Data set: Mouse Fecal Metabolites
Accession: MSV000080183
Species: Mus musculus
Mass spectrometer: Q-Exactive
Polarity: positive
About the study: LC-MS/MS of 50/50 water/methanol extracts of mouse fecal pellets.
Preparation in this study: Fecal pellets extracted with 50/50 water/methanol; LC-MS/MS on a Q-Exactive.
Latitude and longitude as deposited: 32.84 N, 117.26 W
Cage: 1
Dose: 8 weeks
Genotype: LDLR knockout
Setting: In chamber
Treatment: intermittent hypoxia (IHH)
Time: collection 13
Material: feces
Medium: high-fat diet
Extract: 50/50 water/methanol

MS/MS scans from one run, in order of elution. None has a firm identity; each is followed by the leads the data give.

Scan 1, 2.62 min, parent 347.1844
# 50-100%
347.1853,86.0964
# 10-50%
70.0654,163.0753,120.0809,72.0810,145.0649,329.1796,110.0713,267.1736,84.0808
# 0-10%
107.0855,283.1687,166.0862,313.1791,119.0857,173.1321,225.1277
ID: Neutral losses: CH2O2 + H2O to 283.1687. Small ions: 173.1321 C13H17+, 120.0809 C8H10N+, 119.0857 C9H11+, 107.0855 C8H11+, 86.0964 C5H12N+, 84.0808 C5H10N+, 72.0810 C4H10N+, 70.0654 C4H8N+.

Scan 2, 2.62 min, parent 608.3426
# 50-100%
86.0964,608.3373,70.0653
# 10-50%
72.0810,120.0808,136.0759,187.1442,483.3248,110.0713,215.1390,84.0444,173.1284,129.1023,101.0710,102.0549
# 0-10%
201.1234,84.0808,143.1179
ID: Small ions: 120.0808 C8H10N+, 102.0549 C4H8NO2+, 101.0710 C4H9N2O+, 86.0964 C5H12N+, 84.0808 C5H10N+, 84.0444 C4H6NO+, 72.0810 C4H10N+, 70.0653 C4H8N+.

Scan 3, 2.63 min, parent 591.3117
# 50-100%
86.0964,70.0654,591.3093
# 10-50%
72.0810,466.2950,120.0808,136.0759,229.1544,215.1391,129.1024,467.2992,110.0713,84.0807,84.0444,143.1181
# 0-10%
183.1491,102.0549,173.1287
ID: Small ions: 136.0759 C8H10NO+, 120.0808 C8H10N+, 102.0549 C4H8NO2+, 86.0964 C5H12N+, 84.0807 C5H10N+, 84.0444 C4H6NO+, 72.0810 C4H10N+, 70.0654 C4H8N+.

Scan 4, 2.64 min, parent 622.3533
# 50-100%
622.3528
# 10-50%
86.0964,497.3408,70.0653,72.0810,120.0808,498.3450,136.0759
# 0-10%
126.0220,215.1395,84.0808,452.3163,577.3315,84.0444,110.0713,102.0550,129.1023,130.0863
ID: Tentative formulas, best first: C28H52N3O12+ (92% of fragment height). Neutral losses: CH3NO to 577.3315. Small ions: 120.0808 C8H10N+, 102.0550 C4H8NO2+, 86.0964 C5H12N+, 84.0808 C5H10N+, 84.0444 C4H6NO+, 72.0810 C4H10N+, 70.0653 C4H8N+.

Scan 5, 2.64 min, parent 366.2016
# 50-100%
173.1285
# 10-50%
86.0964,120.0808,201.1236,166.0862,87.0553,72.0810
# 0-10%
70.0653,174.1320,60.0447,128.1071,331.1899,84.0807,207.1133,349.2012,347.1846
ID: [M+H]+ of C18H27N3O5; a weak lead is Ser-Leu-Phe, CC(C)CC(NC(=O)C(N)CO)C(=O)NC(Cc1ccccc1)C(=O)O or something close to it. Likely class: Polypeptides.
Possible structures for C18H27N3O5 [M+H]+ (probability): Ser-Leu-Phe, CC(C)CC(NC(=O)C(N)CO)C(=O)NC(Cc1ccccc1)C(=O)O: 26%; Ser-Ile-Phe, CCC(C)C(NC(=O)C(N)CO)C(=O)NC(Cc1ccccc1)C(=O)O: 7%; not listed: 67%
Fragment ions: 201.1236 C9H17N2O3+ (C9H11NO2 lost); 173.1285 C8H17N2O2+ (C10H11NO3 lost); 166.0862 C9H12NO2+; 128.1071 C7H14NO+; 120.0808 C8H10N+; 87.0553 C3H7N2O+; 86.0964 C5H12N+; 72.0810 C4H10N+; 70.0653 C4H8N+; 60.0447 C2H6NO+

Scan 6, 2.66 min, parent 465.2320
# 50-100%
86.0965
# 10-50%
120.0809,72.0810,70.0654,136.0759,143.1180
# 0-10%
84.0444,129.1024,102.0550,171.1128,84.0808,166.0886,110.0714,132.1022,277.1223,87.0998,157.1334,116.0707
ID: Ion formula probably C22H33N4O7+. This scan alone may not settle the call.
Fragment ions: 277.1223 C19H17O2+ (C3H16N4O5 lost); 171.1128 C8H15N2O2+; 157.1334 C8H17N2O+; 143.1180 C7H15N2O+; 136.0759 C8H10NO+; 132.1022 C6H14NO2+; 129.1024 C6H13N2O+; 120.0809 C8H10N+; 116.0707 C5H10NO2+; 110.0714 C5H8N3+; 102.0550 C4H8NO2+; 86.0965 C5H12N+; 84.0808 C5H10N+; 84.0444 C4H6NO+; 72.0810 C4H10N+; 70.0654 C4H8N+

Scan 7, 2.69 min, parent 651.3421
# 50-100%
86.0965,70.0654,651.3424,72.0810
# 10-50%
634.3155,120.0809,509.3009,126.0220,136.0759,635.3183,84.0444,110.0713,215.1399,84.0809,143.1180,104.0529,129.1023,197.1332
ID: Tentative formulas, best first: C32H51N4O8S+ (96% of fragment height). Neutral losses: NH3 to 634.3155. Small ions: 120.0809 C8H10N+, 86.0965 C5H12N+, 84.0809 C5H10N+, 84.0444 C4H6NO+, 72.0810 C4H10N+, 70.0654 C4H8N+.

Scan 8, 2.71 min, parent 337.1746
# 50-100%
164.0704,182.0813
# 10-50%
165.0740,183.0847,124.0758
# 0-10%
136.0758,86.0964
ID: C17H25N2O5+; most likely C17H24N2O5 as [M+H]+. No structure assigned. This scan alone may not settle the call.
Fragment ions: 182.0813 C9H12NO3+ (C8H13NO2 lost); 164.0704 C9H10NO2+ (C8H15NO3 lost); 136.0758 C8H10NO+; 124.0758 C7H10NO+; 86.0964 C5H12N+

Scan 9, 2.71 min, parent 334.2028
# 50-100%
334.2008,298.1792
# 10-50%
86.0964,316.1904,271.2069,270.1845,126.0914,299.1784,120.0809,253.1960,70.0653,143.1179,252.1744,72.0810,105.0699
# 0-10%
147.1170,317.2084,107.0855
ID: Ion formula probably C19H28NO4+. This scan alone may not settle the call.
Fragment ions: 334.2008 C19H28NO4+ (precursor); 316.1904 C19H26NO3+ (H2O lost); 298.1792 C19H24NO2+ (2 H2O lost); 270.1845 C18H24NO+ (CH2O2 + H2O lost); 252.1744 C18H22N+ (CH6O4 lost); 147.1170 C11H15+ (C8H13NO4 lost); 126.0914 C7H12NO+; 120.0809 C8H10N+; 107.0855 C8H11+; 105.0699 C8H9+; 86.0964 C5H12N+; 72.0810 C4H10N+; 70.0653 C4H8N+

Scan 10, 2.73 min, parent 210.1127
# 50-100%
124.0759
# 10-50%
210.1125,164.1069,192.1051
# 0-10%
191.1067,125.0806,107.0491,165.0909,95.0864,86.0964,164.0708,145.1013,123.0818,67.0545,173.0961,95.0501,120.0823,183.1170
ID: C11H16NO3+; most likely C11H15NO3 as [M+H]+. No structure assigned.
Fragment ions: 210.1125 C11H16NO3+ (precursor); 165.0909 C10H13O2+ (CH3NO lost); 164.1069 C10H14NO+ (CH2O2 lost); 164.0708 C9H10NO2+ (C2H6O lost); 124.0759 C7H10NO+ (C4H6O2 lost); 107.0491 C7H7O+ (C4H9NO2 lost); 95.0864 C7H11+ (C4H5NO3 lost); 95.0501 C6H7O+ (C5H9NO2 lost); 86.0964 C5H12N+ (C6H4O3 lost); 67.0545 C5H7+ (C6H9NO3 lost)

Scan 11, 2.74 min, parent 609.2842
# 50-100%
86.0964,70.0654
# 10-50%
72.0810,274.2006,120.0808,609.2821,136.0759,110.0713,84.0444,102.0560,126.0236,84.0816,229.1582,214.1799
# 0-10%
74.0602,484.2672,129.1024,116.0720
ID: Small ions: 120.0808 C8H10N+, 86.0964 C5H12N+, 84.0816 C5H10N+, 84.0444 C4H6NO+, 74.0602 C3H8NO+, 72.0810 C4H10N+, 70.0654 C4H8N+.

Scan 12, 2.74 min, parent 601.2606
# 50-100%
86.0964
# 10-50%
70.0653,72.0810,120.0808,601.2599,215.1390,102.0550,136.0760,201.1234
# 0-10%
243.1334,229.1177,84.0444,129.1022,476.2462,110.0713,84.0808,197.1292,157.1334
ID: Small ions: 136.0760 C8H10NO+, 120.0808 C8H10N+, 102.0550 C4H8NO2+, 86.0964 C5H12N+, 84.0808 C5H10N+, 84.0444 C4H6NO+, 72.0810 C4H10N+, 70.0653 C4H8N+.

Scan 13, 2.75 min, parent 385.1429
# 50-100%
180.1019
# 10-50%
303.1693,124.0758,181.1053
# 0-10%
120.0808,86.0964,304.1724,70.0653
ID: Tentative formulas, best first: C17H25N2O6S+ (91% of fragment height). Small ions: 120.0808 C8H10N+, 86.0964 C5H12N+.

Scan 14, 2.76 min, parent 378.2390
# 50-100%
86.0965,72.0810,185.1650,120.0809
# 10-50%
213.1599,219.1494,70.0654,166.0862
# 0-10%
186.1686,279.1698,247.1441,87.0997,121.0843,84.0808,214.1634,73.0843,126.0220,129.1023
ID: [M+H]+ of C20H31N3O4; a weak lead is Val-Ile-Phe, CCC(C)C(NC(=O)C(N)C(C)C)C(=O)NC(Cc1ccccc1)C(=O)O or something close to it. Likely class: Polypeptides.
Possible structures for C20H31N3O4 [M+H]+ (probability): Val-Leu-Phe, CC(C)CC(NC(=O)C(N)C(C)C)C(=O)NC(Cc1ccccc1)C(=O)O: 19%; Val-Ile-Phe, CCC(C)C(NC(=O)C(N)C(C)C)C(=O)NC(Cc1ccccc1)C(=O)O: 8%; not listed: 73%
Fragment ions: 279.1698 C15H23N2O3+ (C5H9NO lost); 247.1441 C14H19N2O2+ (C6H13NO2 lost); 219.1494 C13H19N2O+ (C7H13NO3 lost); 213.1599 C11H21N2O2+ (C9H11NO2 lost); 185.1650 C10H21N2O+ (C10H11NO3 lost); 166.0862 C9H12NO2+; 120.0809 C8H10N+; 86.0965 C5H12N+; 84.0808 C5H10N+; 72.0810 C4H10N+; 70.0654 C4H8N+

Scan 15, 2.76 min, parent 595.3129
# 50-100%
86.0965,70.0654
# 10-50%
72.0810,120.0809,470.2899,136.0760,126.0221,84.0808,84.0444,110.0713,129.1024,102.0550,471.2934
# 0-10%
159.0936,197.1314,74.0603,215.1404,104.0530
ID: Small ions: 136.0760 C8H10NO+, 120.0809 C8H10N+, 102.0550 C4H8NO2+, 86.0965 C5H12N+, 84.0808 C5H10N+, 84.0444 C4H6NO+, 74.0603 C3H8NO+, 72.0810 C4H10N+, 70.0654 C4H8N+.

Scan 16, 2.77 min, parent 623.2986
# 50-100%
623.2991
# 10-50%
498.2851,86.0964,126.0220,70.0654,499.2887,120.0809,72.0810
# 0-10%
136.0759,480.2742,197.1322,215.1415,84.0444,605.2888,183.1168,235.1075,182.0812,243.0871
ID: Tentative formulas, best first: C31H47N2O9S+ (96% of fragment height). Neutral losses: H2O to 605.2888. Small ions: 120.0809 C8H10N+, 86.0964 C5H12N+, 84.0444 C4H6NO+, 72.0810 C4H10N+, 70.0654 C4H8N+.

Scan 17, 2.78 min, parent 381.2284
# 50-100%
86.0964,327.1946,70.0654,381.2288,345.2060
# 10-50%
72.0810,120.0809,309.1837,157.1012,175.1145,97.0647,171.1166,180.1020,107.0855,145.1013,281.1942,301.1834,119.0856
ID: Tentative formulas, best first: C22H29N4O2+ (91% of fragment height). Neutral losses: 2 H2O to 345.2060. Small ions: 171.1166 C13H15+, 157.1012 C12H13+, 145.1013 C11H13+, 120.0809 C8H10N+, 119.0856 C9H11+, 107.0855 C8H11+, 86.0964 C5H12N+, 72.0810 C4H10N+, 70.0654 C4H8N+.

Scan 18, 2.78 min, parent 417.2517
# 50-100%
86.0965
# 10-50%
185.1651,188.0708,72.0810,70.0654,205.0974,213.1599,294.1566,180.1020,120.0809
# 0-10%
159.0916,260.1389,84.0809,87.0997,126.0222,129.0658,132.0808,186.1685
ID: [M+H]+ of C22H32N4O4; a weak lead is CCC(C)C(N)C(=O)NC(C(=O)NC(Cc1c[nH]c2ccccc12)C(=O)O)C(C)C or something close to it. Likely class: Polypeptides.
Possible structures for C22H32N4O4 [M+H]+ (probability): CCC(C)C(N)C(=O)NC(C(=O)NC(Cc1c[nH]c2ccccc12)C(=O)O)C(C)C: 21%; not listed: 79%
Fragment ions: 294.1566 C15H22N2O4+•; 260.1389 C14H18N3O2+ (C8H15NO2 lost); 213.1599 C11H21N2O2+; 205.0974 C11H13N2O2+; 188.0708 C11H10NO2+; 185.1651 C10H21N2O+; 180.1020 C10H14NO2+; 159.0916 C10H11N2+; 132.0808 C9H10N+; 129.0658 C5H9N2O2+; 120.0809 C8H10N+; 86.0965 C5H12N+; 84.0809 C5H10N+; 72.0810 C4H10N+; 70.0654 C4H8N+

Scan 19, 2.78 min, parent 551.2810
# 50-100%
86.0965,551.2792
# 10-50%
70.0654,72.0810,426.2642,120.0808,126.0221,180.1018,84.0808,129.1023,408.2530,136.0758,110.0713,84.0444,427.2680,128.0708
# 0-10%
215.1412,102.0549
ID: Small ions: 120.0808 C8H10N+, 102.0549 C4H8NO2+, 86.0965 C5H12N+, 84.0808 C5H10N+, 84.0444 C4H6NO+, 72.0810 C4H10N+, 70.0654 C4H8N+.

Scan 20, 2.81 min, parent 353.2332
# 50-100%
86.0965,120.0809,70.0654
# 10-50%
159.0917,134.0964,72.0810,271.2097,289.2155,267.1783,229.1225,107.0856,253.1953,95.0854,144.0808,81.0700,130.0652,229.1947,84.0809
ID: Tentative formulas, best first: C21H29N4O+ (90% of fragment height). Small ions: 159.0917 C10H11N2+, 144.0808 C10H10N+, 134.0964 C9H12N+, 130.0652 C9H8N+, 120.0809 C8H10N+, 107.0856 C8H11+, 95.0854 C7H11+, 86.0965 C5H12N+, 84.0809 C5H10N+, 81.0700 C6H9+, 72.0810 C4H10N+, 70.0654 C4H8N+.

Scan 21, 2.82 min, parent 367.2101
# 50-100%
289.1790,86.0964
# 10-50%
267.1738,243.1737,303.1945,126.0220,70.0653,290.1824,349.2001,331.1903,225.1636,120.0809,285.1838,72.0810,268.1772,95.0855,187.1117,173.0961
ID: Neutral losses: H2O to 349.2001, 2 H2O to 331.1903, CH2O2 + H2O to 303.1945. Small ions: 120.0809 C8H10N+, 95.0855 C7H11+, 86.0964 C5H12N+, 72.0810 C4H10N+, 70.0653 C4H8N+.

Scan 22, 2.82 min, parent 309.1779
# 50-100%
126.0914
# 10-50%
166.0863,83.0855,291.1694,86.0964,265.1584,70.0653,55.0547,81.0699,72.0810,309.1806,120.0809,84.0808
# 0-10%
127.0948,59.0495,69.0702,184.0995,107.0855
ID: Ion formula probably C16H25N2O4+.
Fragment ions: 309.1806 C16H25N2O4+ (precursor); 291.1694 C16H23N2O3+ (H2O lost); 166.0863 C9H12NO2+ (C7H13NO2 lost); 126.0914 C7H12NO+ (C9H13NO3 lost); 120.0809 C8H10N+ (C8H15NO4 lost); 107.0855 C8H11+; 86.0964 C5H12N+; 84.0808 C5H10N+; 83.0855 C6H11+; 81.0699 C6H9+; 72.0810 C4H10N+; 70.0653 C4H8N+; 69.0702 C5H9+; 59.0495 C3H7O+; 55.0547 C4H7+

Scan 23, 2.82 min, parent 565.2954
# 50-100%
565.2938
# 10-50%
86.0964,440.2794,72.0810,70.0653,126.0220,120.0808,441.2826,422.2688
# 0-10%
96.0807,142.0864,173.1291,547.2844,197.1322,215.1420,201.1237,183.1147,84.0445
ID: Tentative formulas, best first: C25H45N2O12+ (97% of fragment height). Neutral losses: H2O to 547.2844. Small ions: 120.0808 C8H10N+, 96.0807 C6H10N+, 86.0964 C5H12N+, 84.0445 C4H6NO+, 72.0810 C4H10N+, 70.0653 C4H8N+.

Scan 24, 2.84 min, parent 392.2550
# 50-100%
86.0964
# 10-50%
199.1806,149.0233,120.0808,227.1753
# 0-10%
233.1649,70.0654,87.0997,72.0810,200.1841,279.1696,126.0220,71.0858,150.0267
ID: [M+H]+ of C21H33N3O4; a weak lead is Leu-Leu-Phe, CC(C)CC(N)C(=O)NC(CC(C)C)C(=O)NC(Cc1ccccc1)C(=O)O or something close to it. Likely class: Polypeptides.
Possible structures for C21H33N3O4 [M+H]+ (probability): Leu-Leu-Phe, CC(C)CC(N)C(=O)NC(CC(C)C)C(=O)NC(Cc1ccccc1)C(=O)O: 23%; Leu-Ile-Phe, CCC(C)C(NC(=O)C(N)CC(C)C)C(=O)NC(Cc1ccccc1)C(=O)O: 10%; Ile-Leu-Phe, CCC(C)C(N)C(=O)NC(CC(C)C)C(=O)NC(Cc1ccccc1)C(=O)O: 6%; Ile-Ile-Phe, CCC(C)C(N)C(=O)NC(C(=O)NC(Cc1ccccc1)C(=O)O)C(C)CC: 6%; not listed: 55%
Fragment ions: 233.1649 C14H21N2O+ (C7H13NO3 lost); 227.1753 C12H23N2O2+ (C9H11NO2 lost); 199.1806 C11H23N2O+ (C10H11NO3 lost); 149.0233 C8H5O3+; 120.0808 C8H10N+; 86.0964 C5H12N+; 72.0810 C4H10N+; 70.0654 C4H8N+

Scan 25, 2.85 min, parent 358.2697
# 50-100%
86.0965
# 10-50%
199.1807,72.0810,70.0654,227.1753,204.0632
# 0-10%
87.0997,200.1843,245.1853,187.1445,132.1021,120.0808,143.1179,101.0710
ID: C18H36N3O4+; most likely C18H35N3O4 as [M+H]+. No structure assigned.
Possible structures for C18H35N3O4 [M+H]+ (probability): Leu-leu-leu, CC(C)CC(N)C(=O)NC(CC(C)C)C(=O)NC(CC(C)C)C(=O)O: 15%; Ile-Ile-Ile, CCC(C)C(N)C(=O)NC(C(=O)NC(C(=O)O)C(C)CC)C(C)CC: 4%; not listed: 81%
Fragment ions: 245.1853 C12H25N2O3+ (C6H11NO lost); 227.1753 C12H23N2O2+ (C6H13NO2 lost); 199.1807 C11H23N2O+ (C7H13NO3 lost); 187.1445 C9H19N2O2+ (C9H17NO2 lost); 132.1021 C6H14NO2+; 120.0808 C8H10N+; 86.0965 C5H12N+; 72.0810 C4H10N+; 70.0654 C4H8N+
